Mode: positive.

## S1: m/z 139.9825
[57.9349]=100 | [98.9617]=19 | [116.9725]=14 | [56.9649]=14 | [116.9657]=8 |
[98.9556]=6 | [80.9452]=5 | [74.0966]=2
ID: Likely inorganic or metal-containing ion. Confidence 0.80. Retention 6.9 min.

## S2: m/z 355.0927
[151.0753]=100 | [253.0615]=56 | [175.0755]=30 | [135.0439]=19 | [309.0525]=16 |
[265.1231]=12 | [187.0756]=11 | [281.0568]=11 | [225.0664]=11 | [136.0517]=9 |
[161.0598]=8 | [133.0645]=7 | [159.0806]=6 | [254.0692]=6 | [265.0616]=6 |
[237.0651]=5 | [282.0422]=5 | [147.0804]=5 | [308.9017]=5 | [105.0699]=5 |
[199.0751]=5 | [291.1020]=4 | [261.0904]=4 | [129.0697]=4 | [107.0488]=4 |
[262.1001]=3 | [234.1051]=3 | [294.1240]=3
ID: Likely calcium adduct ion: CaC12H19N4O6+. Confidence 0.51. Retention 6.9 min.

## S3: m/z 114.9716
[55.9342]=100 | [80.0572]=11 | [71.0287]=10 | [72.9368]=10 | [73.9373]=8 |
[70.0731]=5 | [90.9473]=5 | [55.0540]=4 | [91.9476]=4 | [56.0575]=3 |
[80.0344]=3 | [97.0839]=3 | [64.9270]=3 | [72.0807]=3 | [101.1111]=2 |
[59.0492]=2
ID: Likely iron adduct ion: FeC2H5NO+. Confidence 0.97. Retention 6.9 min.

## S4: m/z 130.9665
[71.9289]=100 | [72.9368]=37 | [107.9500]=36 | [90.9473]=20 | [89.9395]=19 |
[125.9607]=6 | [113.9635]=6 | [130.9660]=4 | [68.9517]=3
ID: Likely inorganic or metal-containing ion. Confidence 0.80. Retention 7.0 min.

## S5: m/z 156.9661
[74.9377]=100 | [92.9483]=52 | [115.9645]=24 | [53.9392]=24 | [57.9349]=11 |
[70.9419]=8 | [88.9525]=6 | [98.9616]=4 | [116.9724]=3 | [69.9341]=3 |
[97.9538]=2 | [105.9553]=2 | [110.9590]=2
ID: Likely inorganic or metal-containing ion. Confidence 0.80. Retention 7.0 min.

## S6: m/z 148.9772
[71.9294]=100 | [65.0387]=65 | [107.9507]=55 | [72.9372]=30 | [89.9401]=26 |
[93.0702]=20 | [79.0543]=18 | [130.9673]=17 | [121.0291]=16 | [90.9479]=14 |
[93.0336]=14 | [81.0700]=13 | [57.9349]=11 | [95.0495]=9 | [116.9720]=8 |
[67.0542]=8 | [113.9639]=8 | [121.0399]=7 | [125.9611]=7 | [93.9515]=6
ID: Likely inorganic or metal-containing ion. Confidence 0.80. Retention 7.0 min.

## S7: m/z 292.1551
[175.0390]=100 C10H7O3+ | [207.0655]=71 C11H11O4+ (*C(=O)C=Cc1cc(OC)c(O)c(OC)c1) | [147.0439]=59 C9H7O2+ coumaroyl acylium | [119.0488]=44 C8H7O+ | [86.0961]=23 C5H12N+ (*N1CCCCC1) |
[112.0753]=10 C6H10NO+ (*C(=O)N1CCCCC1) | [69.0695]=9 C5H9+ | [91.0539]=8 C7H7+ benzyl/tropylium | [84.0807]=3 | [70.0646]=3
ID: Likely COc1cc(C=CC(=O)N2CCCCC2)cc(OC)c1O (C16H21NO4, [M+H]+). Class: Cinnamic acids and derivatives. Confidence 0.77. Retention 7.0 min.
Structure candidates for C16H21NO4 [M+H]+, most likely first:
COc1cc(C=CC(=O)N2CCCCC2)cc(OC)c1O, p=0.77
not listed, p=0.23

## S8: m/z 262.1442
[177.0545]=100 C10H9O3+ (C5H11N lost) | [145.0282]=77 C9H5O2+ | [86.0961]=24 C5H12N+ | [117.0331]=22 C8H5O+ | [112.0754]=16 C6H10NO+ |
[69.0696]=14 C5H9+ | [84.9592]=6 | [149.0595]=5 C9H9O2+ | [89.0383]=5 C7H5+ | [59.9069]=4 |
[84.0806]=4
ID: [M+H]+ of C15H19NO3; best candidate, uncertain: COc1cc(C=CC(=O)N2CCCCC2)ccc1O. Class: Cinnamic acids and derivatives. Confidence 0.68. Retention 7.1 min.
Structure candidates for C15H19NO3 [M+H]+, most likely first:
COc1cc(C=CC(=O)N2CCCCC2)ccc1O, p=0.68
not listed, p=0.32

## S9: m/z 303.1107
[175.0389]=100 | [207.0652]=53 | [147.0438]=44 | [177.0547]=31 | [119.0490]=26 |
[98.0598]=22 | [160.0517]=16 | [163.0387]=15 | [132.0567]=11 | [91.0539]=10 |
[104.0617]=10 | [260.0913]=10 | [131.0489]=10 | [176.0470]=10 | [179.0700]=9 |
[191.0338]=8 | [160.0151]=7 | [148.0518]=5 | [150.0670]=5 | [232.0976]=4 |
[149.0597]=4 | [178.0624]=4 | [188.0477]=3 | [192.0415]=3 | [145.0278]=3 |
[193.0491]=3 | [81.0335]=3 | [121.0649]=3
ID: Fragments with one fitting formula: 98.0598 C5H8NO+, 91.0539 C7H7+. Retention 7.1 min.

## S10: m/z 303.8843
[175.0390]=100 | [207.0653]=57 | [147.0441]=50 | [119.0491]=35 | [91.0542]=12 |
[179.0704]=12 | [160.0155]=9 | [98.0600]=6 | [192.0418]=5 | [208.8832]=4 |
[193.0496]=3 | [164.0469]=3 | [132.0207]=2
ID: Likely inorganic or metal-containing ion. This scan alone may not settle the call. Confidence 0.78. Retention 7.1 min.

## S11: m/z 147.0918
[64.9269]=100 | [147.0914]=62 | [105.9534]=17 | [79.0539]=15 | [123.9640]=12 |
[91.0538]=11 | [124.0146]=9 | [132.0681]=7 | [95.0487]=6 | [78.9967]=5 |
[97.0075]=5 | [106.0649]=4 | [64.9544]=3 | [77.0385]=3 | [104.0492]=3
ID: Ion formula probably C9H11N2+. The call may need more than this one scan. Much of the strong signal is not assigned to this ion. Retention 7.1 min.

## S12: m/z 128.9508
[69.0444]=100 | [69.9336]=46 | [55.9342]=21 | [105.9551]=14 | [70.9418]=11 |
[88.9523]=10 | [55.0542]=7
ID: No confident match or formula. Retention 7.2 min.

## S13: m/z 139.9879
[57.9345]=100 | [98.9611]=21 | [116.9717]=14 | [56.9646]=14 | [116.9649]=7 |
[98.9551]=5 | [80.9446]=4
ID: Likely inorganic or metal-containing ion. Confidence 0.80. Retention 7.2 min.

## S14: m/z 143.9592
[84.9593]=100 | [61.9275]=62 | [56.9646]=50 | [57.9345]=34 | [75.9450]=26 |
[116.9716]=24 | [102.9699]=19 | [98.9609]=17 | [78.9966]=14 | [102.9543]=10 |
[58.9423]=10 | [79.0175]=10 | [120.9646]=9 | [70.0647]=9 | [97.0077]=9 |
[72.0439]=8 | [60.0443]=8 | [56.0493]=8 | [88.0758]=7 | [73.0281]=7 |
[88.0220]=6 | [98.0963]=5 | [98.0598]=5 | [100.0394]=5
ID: Likely inorganic or metal-containing ion. Confidence 0.80. Retention 7.2 min.

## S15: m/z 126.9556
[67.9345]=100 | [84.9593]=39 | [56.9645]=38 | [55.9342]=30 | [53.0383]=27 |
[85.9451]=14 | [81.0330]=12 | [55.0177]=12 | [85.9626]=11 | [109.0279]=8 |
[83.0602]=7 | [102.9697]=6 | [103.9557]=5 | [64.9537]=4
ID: Likely inorganic or metal-containing ion. Confidence 0.80. Retention 7.2 min.

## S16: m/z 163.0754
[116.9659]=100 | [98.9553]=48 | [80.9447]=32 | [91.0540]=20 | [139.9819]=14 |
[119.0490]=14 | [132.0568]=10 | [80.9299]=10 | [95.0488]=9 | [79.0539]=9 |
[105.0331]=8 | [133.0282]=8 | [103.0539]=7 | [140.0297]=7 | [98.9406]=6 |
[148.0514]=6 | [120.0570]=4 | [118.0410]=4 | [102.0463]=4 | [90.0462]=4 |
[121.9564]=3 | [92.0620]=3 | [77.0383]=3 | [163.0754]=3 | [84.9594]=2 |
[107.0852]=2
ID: Composition C10H11O2+; not identified further. May be an in-source fragment. Much of the strong signal is not assigned to this ion. Retention 7.2 min.

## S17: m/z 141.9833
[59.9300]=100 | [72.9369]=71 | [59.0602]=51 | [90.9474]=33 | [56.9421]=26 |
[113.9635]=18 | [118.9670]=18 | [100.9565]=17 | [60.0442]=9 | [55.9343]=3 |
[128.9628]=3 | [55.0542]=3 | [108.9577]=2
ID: Likely inorganic or metal-containing ion. Confidence 0.80. Retention 7.3 min.

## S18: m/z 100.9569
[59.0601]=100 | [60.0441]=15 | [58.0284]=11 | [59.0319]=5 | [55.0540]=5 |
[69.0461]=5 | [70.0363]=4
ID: No confident match or formula. Retention 7.3 min.

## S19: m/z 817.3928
[120.0805]=100 C8H10N+ | [502.1976]=39 | [216.1258]=37 C13H16N2O+• | [219.1489]=33 C13H19N2O+ | [172.1123]=25 C12H14N+ |
[146.0597]=23 C9H8NO+ | [243.1126]=23 C14H15N2O2+ | [217.1337]=21 C13H17N2O+ | [293.1286]=21 C18H17N2O2+ | [309.1236]=21 C18H17N2O3+ |
[282.1129]=16 C17H16NO3+ | [417.1820]=15 C26H21N6+ | [125.0707]=13 C6H9N2O+ | [390.1790]=12 | [329.1491]=10 |
[355.1270]=10 C19H19N2O5+ | [115.0865]=9 C5H11N2O+ | [277.1349]=9 | [265.1342]=9 | [429.1850]=8 C31H25O2+ |
[247.1434]=7 C14H19N2O2+ | [553.2438]=5 C32H33N4O5+ | [215.1189]=5 | [761.9213]=5 | [474.1942]=5 C34H24N3+ |
[219.9342]=5 | [182.0818]=5 | [718.3294]=5
ID: Ion formula probably C46H53N6O8+. Confidence 0.59. Retention 7.3 min.

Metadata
Source: Piper fimbriulatum
Study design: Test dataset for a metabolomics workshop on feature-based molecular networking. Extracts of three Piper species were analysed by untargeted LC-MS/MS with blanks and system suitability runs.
Method: Orbitrap ID-X, LC-MS/MS
Dataset: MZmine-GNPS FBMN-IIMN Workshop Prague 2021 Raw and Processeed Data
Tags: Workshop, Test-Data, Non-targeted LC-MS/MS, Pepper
